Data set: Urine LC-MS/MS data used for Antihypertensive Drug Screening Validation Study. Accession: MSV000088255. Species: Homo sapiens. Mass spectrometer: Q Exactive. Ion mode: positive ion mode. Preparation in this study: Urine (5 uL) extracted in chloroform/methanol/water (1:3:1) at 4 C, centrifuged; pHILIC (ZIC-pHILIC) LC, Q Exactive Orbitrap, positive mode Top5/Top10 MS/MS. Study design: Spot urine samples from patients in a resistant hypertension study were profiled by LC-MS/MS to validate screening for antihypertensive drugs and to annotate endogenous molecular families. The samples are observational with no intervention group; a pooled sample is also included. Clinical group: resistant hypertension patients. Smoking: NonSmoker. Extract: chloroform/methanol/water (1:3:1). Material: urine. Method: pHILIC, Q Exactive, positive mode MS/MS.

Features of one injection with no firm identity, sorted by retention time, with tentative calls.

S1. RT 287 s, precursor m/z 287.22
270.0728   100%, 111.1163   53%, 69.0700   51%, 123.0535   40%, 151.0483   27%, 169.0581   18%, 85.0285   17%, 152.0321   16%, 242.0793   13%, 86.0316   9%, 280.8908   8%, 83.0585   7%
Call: Small ions: 111.1163 C8H15+, 85.0285 C4H5O2+, 69.0700 C5H9+.

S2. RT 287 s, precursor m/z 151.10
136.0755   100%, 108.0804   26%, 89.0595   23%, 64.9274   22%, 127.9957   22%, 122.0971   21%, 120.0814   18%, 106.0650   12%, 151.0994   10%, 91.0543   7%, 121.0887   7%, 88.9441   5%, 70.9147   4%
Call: Small ions: 136.0755 C8H10NO+, 108.0804 C7H10N+, 106.0650 C7H8N+. Commonly read as 136.0755 (tyrosine immonium), though other structures fit.

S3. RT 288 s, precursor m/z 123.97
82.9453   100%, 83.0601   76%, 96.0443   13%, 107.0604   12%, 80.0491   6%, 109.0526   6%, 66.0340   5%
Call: No annotation.

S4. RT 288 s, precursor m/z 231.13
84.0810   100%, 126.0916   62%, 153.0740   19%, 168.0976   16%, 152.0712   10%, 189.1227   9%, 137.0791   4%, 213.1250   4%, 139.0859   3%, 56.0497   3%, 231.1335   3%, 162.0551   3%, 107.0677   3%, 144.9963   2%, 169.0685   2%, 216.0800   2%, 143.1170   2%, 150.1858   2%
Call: No annotation.

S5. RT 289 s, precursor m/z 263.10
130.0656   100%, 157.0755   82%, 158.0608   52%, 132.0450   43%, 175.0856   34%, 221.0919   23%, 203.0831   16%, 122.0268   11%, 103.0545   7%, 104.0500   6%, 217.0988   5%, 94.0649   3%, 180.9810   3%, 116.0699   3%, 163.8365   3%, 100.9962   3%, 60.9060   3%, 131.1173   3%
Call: Small ions: 104.0500 C7H6N+, 103.0545 C8H7+.

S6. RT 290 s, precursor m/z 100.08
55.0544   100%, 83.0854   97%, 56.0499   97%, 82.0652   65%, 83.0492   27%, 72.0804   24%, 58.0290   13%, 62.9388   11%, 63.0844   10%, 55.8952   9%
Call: Not annotated.

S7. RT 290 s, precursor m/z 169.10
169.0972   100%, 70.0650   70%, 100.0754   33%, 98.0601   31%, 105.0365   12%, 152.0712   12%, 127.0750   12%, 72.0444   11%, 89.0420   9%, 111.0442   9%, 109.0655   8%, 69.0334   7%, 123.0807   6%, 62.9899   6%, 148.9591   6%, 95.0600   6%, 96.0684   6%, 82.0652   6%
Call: No annotation.

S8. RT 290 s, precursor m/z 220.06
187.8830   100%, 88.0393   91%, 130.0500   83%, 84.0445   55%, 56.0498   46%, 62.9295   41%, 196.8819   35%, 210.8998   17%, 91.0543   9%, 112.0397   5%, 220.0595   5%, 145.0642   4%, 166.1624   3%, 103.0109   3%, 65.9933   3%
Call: Small ions: 130.0500 C5H8NO3+, 88.0393 C3H6NO2+, 84.0445 C4H6NO+. Commonly read as 84.0445 (glutamate or glutamine fragment), though other structures fit.
